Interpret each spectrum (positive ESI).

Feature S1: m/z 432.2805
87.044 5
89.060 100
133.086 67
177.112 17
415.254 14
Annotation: [M+NH4]+ of C18H38O10, probably Nonaethylene glycol, OCCOCCOCCOCCOCCOCCOCCOCCOCCO. Class: Organooxygen compounds. RT 4.8 min.
Assigned peaks: m/z 87.044 C4H7O2+; m/z 89.060 C4H9O2+ (piece *CCOCCO); m/z 415.254 C18H39O10+
Structure candidates for C18H38O10 [M+NH4]+, most likely first: Nonaethylene glycol, OCCOCCOCCOCCOCCOCCOCCOCCOCCO 88%; none of these 12%

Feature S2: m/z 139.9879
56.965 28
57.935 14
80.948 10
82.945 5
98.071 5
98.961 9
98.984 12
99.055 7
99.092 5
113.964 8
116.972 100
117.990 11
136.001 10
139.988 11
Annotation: Reads as inorganic or metal-containing ion. RT 4.8 min.

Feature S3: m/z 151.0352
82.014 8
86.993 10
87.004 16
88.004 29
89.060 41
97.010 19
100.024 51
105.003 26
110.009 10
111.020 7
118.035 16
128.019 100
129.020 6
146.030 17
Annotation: Likely magnesium adduct ion: MgC5H7N2O2+. This scan alone may not settle the call. RT 4.9 min.

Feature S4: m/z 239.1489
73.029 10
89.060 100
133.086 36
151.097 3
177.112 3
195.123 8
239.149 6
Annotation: [M+H]+ of C10H22O6, probably pentaethylene glycol, OCCOCCOCCOCCOCCO. Class: Organooxygen compounds. RT 4.9 min.
Assigned peaks: m/z 73.029 C3H5O2+; m/z 89.060 C4H9O2+ (piece *CCOCCO); m/z 195.123 C8H19O5+; m/z 239.149 C10H23O6+ precursor
Structure candidates for C10H22O6 [M+H]+, most likely first: pentaethylene glycol, OCCOCCOCCOCCOCCO 88%; none of these 12%

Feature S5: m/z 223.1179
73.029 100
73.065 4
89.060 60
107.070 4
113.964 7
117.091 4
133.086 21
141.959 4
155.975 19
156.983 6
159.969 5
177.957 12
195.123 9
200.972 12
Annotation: Tentatively 2-[2-[2-(2-hydroxyethoxy)ethoxy]ethoxy]ethyl formate, O=COCCOCCOCCOCCO (C9H18O6, [M+H]+). Class: Carboxylic acids and derivatives. RT 4.9 min.
Assigned peaks: m/z 73.029 C3H5O2+; m/z 73.065 C4H9O+; m/z 89.060 C4H9O2+; m/z 195.123 C8H19O5+
Structure candidates for C9H18O6 [M+H]+, most likely first: 2-[2-[2-(2-hydroxyethoxy)ethoxy]ethoxy]ethyl formate, O=COCCOCCOCCOCCO 50%; none of these 50%

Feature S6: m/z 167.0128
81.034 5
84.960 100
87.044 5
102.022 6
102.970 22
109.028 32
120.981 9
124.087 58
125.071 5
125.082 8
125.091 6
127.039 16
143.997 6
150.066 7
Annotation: Reads as inorganic or metal-containing ion. RT 5.0 min.

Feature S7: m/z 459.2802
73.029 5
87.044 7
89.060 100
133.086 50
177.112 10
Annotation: Tentatively decaethylene glycol, OCCOCCOCCOCCOCCOCCOCCOCCOCCOCCO (C20H42O11, [M+H]+). Class: Organooxygen compounds. RT 5.0 min.
Assigned peaks: m/z 73.029 C3H5O2+; m/z 87.044 C4H7O2+; m/z 89.060 C4H9O2+
Structure candidates for C20H42O11 [M+H]+, most likely first: decaethylene glycol, OCCOCCOCCOCCOCCOCCOCCOCCOCCOCCO 67%; none of these 33%

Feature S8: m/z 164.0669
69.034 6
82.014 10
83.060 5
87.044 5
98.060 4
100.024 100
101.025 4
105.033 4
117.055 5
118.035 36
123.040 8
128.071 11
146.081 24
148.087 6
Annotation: Fragments with one fitting formula: 128.071 C6H10NO2+, 117.055 C5H9O3+, 87.044 C4H7O2+, 69.034 C4H5O+. RT 5.0 min.

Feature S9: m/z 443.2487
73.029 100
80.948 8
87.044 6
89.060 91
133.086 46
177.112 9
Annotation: Likely formula C19H38O11 ([M+H]+, ion C19H39O11+). RT 5.0 min.
Assigned peaks: m/z 73.029 C3H5O2+; m/z 87.044 C4H7O2+; m/z 89.060 C4H9O2+
Structure candidates for C19H38O11 [M+H]+, most likely first: O=COCCOCCOCCOCCOCCOCCOCCOCCOCCO (in silico) 17%; O=C(O)CCOCCOCCOCCOCCOCCOCCOCCOCCO 5%; none of these 78%

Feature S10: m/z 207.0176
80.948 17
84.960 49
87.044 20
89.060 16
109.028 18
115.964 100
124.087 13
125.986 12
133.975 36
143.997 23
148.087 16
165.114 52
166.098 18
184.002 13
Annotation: Fragments with one fitting formula: 87.044 C4H7O2+. RT 5.0 min.

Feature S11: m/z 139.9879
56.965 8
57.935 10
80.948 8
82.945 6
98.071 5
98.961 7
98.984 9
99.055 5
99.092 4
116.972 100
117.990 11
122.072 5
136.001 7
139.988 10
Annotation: Likely nickel adduct ion: NiC4H6N2+. RT 5.0 min.

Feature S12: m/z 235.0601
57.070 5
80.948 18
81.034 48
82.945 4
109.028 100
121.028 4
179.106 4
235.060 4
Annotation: Tentatively Cirsiumaldehyde, O=Cc1ccc(COCc2ccc(C=O)o2)o1 or a related isomer (C12H10O5, [M+H]+). RT 5.1 min.
Assigned peaks: m/z 81.034 C5H5O+; m/z 109.028 C6H5O2+; m/z 235.060 C12H11O5+ precursor
Structure candidates for C12H10O5 [M+H]+, most likely first: Cirsiumaldehyde, O=Cc1ccc(COCc2ccc(C=O)o2)o1 28%; none of these 72%

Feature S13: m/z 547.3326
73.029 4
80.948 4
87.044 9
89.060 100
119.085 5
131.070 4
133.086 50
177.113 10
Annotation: [M+H]+ of C24H50O13, probably dodecaethylene glycol, OCCOCCOCCOCCOCCOCCOCCOCCOCCOCCOCCOCCO. Class: Organooxygen compounds. RT 5.1 min.
Assigned peaks: m/z 73.029 C3H5O2+; m/z 87.044 C4H7O2+; m/z 89.060 C4H9O2+ (piece *CCOCCO); m/z 119.085 C9H11+
Structure candidates for C24H50O13 [M+H]+, most likely first: dodecaethylene glycol, OCCOCCOCCOCCOCCOCCOCCOCCOCCOCCOCCOCCO 84%; none of these 16%

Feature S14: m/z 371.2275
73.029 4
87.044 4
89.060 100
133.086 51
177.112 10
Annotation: [M+H]+ of C16H34O9, probably Octaethylene glycol, OCCOCCOCCOCCOCCOCCOCCOCCO. Class: Organooxygen compounds. RT 5.1 min.
Assigned peaks: m/z 87.044 C4H7O2+; m/z 89.060 C4H9O2+ (piece *CCOCCO)
Structure candidates for C16H34O9 [M+H]+, most likely first: Octaethylene glycol, OCCOCCOCCOCCOCCOCCOCCOCCO 74%; none of these 26%

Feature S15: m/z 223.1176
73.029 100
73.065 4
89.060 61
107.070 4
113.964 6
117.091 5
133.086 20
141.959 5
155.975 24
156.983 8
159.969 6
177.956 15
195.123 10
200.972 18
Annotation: Tentatively 2-[2-[2-(2-hydroxyethoxy)ethoxy]ethoxy]ethyl formate, O=COCCOCCOCCOCCO (C9H18O6, [M+H]+). Class: Carboxylic acids and derivatives. RT 5.1 min.
Assigned peaks: m/z 73.029 C3H5O2+; m/z 73.065 C4H9O+; m/z 89.060 C4H9O2+; m/z 117.091 C6H13O2+; m/z 195.123 C8H19O5+
Structure candidates for C9H18O6 [M+H]+, most likely first: 2-[2-[2-(2-hydroxyethoxy)ethoxy]ethoxy]ethyl formate, O=COCCOCCOCCOCCO 50%; none of these 50%

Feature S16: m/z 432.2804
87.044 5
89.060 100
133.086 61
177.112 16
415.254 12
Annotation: [M+NH4]+ of C18H38O10, probably Nonaethylene glycol, OCCOCCOCCOCCOCCOCCOCCOCCOCCO. Class: Organooxygen compounds. RT 5.2 min.
Assigned peaks: m/z 87.044 C4H7O2+; m/z 89.060 C4H9O2+ (piece *CCOCCO); m/z 415.254 C18H39O10+
Structure candidates for C18H38O10 [M+NH4]+, most likely first: Nonaethylene glycol, OCCOCCOCCOCCOCCOCCOCCOCCOCCO 88%; none of these 12%

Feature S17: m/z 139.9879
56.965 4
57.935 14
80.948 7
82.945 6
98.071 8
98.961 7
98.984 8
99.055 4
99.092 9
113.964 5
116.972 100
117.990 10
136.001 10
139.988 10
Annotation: Likely nickel adduct ion: NiC4H6N2+. RT 5.2 min.

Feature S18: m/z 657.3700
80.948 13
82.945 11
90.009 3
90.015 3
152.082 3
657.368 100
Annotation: Tentative composition C28H58NaO15+. Another ion of the same compound would help confirm this. RT 5.2 min.

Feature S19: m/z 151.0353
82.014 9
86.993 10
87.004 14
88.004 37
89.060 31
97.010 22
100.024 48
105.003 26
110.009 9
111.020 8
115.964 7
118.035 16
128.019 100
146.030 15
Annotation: Likely magnesium adduct ion: MgC5H7N2O2+. This scan alone may not settle the call. RT 5.2 min.

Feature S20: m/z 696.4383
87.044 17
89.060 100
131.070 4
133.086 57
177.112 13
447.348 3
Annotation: [M+NH4]+ of C30H62O16, probably HO-PEG15-OH, OCCOCCOCCOCCOCCOCCOCCOCCOCCOCCOCCOCCOCCOCCOCCO. Class: Organooxygen compounds. RT 5.3 min.
Assigned peaks: m/z 87.044 C4H7O2+; m/z 89.060 C4H9O2+ (piece *CCOCCO); m/z 131.070 C6H11O3+
Structure candidates for C30H62O16 [M+NH4]+, most likely first: HO-PEG15-OH, OCCOCCOCCOCCOCCOCCOCCOCCOCCOCCOCCOCCOCCOCCOCCO 89%; none of these 11%

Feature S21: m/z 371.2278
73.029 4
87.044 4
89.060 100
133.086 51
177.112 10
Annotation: [M+H]+ of C16H34O9, probably Octaethylene glycol, OCCOCCOCCOCCOCCOCCOCCOCCO. Class: Organooxygen compounds. RT 5.3 min.
Assigned peaks: m/z 73.029 C3H5O2+; m/z 87.044 C4H7O2+; m/z 89.060 C4H9O2+ (piece *CCOCCO)
Structure candidates for C16H34O9 [M+H]+, most likely first: Octaethylene glycol, OCCOCCOCCOCCOCCOCCOCCOCCO 73%; none of these 27%

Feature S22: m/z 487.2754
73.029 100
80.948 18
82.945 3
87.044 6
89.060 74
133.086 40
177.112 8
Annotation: Tentative composition C21H43O12+. RT 5.3 min.
Assigned peaks: m/z 73.029 C3H5O2+; m/z 87.044 C4H7O2+; m/z 89.060 C4H9O2+
Structure candidates for C21H42O12 [M+H]+, most likely first: O=COCCOCCOCCOCCOCCOCCOCCOCCOCCOCCO (in silico) 14%; none of these 86%

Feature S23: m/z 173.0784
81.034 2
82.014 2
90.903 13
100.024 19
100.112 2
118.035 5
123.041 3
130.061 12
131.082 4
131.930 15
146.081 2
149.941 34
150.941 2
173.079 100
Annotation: Composition C6H14NaO4+; not identified further. Another ion of the same compound would help confirm this. RT 5.4 min.

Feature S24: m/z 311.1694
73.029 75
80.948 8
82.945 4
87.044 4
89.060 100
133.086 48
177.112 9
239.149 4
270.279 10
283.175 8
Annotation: Tentatively O=COCCOCCOCCOCCOCCOCCO (C13H26O8, [M+H]+). RT 5.4 min.
Assigned peaks: m/z 73.029 C3H5O2+; m/z 89.060 C4H9O2+; m/z 283.175 C12H27O7+
Structure candidates for C13H26O8 [M+H]+, most likely first: O=COCCOCCOCCOCCOCCOCCO 64%; O=C(O)CCOCCOCCOCCOCCOCCO 4%; none of these 32%

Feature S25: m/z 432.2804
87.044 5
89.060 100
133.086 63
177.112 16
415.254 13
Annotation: [M+NH4]+ of C18H38O10, probably Nonaethylene glycol, OCCOCCOCCOCCOCCOCCOCCOCCOCCO. Class: Organooxygen compounds. RT 5.4 min.
Assigned peaks: m/z 87.044 C4H7O2+; m/z 89.060 C4H9O2+ (piece *CCOCCO); m/z 415.254 C18H39O10+
Structure candidates for C18H38O10 [M+NH4]+, most likely first: Nonaethylene glycol, OCCOCCOCCOCCOCCOCCOCCOCCOCCO 88%; none of these 12%

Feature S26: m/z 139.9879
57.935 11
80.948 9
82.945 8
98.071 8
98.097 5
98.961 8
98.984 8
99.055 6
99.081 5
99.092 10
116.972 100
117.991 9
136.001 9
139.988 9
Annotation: Likely nickel adduct ion: NiC4H6N2+. RT 5.4 min.

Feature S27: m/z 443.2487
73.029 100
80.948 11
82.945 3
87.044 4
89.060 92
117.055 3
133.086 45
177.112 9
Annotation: Likely formula C19H38O11 ([M+H]+, ion C19H39O11+). RT 5.4 min.
Assigned peaks: m/z 73.029 C3H5O2+; m/z 87.044 C4H7O2+; m/z 89.060 C4H9O2+
Structure candidates for C19H38O11 [M+H]+, most likely first: O=COCCOCCOCCOCCOCCOCCOCCOCCOCCO (in silico) 17%; O=C(O)CCOCCOCCOCCOCCOCCOCCOCCOCCO 5%; none of these 78%

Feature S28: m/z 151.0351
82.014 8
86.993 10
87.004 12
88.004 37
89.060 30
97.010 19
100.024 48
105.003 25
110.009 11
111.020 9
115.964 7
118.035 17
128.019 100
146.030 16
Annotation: Likely magnesium adduct ion: MgC5H7N2O2+. This scan alone may not settle the call. RT 5.4 min.

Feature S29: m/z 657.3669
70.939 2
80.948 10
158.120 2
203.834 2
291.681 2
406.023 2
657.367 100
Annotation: Tentative composition C28H58NaO15+. This scan alone may not settle the call. RT 5.4 min.

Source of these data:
Source given for the study: environmental samples
MS platform: Q Exactive
Preparation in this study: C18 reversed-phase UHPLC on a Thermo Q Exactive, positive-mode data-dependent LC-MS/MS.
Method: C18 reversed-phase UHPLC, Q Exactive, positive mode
Project: EMP 500 Metabolomics
